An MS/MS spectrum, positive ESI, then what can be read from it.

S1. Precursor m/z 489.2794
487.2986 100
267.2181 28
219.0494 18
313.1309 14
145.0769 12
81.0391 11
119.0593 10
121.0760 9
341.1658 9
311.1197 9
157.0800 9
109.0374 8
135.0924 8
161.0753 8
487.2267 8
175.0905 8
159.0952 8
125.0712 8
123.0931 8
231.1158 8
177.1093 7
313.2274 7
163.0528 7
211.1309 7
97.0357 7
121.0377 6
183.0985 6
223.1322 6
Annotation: Low-mass fragments fit 125.0712 C6H9N2O+, 121.0760 C7H9N2+. RT = 3.4 min

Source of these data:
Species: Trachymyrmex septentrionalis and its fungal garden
Mass spectrometer: impact HD
Run details: chamber: bottom; extract: dichloromethane:methanol 2:1; material: fungus garden; latitude and longitude as deposited: 34.70 N, 78.62 W
Dataset: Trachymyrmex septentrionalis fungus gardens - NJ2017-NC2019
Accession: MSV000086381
